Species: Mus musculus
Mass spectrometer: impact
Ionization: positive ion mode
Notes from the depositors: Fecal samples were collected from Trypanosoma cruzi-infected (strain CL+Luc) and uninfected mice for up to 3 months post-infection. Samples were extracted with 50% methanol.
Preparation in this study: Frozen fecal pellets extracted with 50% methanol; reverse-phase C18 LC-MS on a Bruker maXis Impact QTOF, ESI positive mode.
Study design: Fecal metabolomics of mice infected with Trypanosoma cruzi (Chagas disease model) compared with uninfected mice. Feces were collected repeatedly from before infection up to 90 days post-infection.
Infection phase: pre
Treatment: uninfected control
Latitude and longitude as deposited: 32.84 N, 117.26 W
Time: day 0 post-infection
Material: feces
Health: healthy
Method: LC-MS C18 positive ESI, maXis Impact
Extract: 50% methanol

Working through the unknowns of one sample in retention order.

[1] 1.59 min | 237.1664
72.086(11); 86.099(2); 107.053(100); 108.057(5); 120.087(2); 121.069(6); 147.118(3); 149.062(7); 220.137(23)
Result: Candidate ion formulas, none certain: C10H25N2O2S+ 0.30.

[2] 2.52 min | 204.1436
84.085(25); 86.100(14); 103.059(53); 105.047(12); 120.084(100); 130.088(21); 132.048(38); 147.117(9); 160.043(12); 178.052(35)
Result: Candidate ion formulas, none certain: C10H22NOS+ 0.18.

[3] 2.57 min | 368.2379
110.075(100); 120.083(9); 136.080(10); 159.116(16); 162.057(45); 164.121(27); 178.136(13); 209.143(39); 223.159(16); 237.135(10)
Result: Candidate ion formulas, none certain: C19H34N3O2S+ 0.14.

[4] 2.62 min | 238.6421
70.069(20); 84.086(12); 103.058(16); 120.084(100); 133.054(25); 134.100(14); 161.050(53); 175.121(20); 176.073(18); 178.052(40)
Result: Unknown.

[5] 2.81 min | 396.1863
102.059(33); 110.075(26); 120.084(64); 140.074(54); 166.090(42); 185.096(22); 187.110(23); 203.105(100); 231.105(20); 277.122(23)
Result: No confident match or formula.

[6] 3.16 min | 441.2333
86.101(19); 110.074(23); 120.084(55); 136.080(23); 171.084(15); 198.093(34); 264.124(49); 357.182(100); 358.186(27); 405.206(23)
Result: No annotation.

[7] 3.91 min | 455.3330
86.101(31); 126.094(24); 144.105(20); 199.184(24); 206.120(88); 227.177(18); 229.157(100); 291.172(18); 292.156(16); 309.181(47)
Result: Unknown.

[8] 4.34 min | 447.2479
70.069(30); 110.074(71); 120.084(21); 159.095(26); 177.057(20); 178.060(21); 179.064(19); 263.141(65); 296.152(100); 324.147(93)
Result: Unassigned.

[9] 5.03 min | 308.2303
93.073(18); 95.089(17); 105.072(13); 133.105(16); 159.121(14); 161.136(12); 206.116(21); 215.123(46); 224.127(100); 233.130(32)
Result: Unknown.

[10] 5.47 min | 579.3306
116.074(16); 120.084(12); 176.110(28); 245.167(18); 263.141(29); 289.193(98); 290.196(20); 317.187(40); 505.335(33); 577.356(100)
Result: Unassigned.

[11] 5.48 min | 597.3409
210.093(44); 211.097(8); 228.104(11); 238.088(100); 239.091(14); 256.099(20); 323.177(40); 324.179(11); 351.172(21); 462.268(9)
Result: Candidate ion formulas, none certain: C30H49N2O10+ 0.23.

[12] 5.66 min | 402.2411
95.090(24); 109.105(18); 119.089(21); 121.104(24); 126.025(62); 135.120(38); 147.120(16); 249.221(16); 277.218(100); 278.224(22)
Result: No annotation.

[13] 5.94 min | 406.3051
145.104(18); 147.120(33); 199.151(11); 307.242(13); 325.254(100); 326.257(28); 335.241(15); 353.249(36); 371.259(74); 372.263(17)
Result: Best ion formula, uncertain: C25H41O4+. The selected precursor is its M+1 isotope peak.

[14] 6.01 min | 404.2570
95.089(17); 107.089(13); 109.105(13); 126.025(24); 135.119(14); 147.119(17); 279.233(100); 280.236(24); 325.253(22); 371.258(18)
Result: By mass alone: 135.119 C10H15+.

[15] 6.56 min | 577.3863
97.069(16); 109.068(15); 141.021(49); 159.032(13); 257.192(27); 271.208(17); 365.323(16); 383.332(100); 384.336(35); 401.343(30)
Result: Candidate ion formulas, none certain: C32H53N2O7+ 0.10.
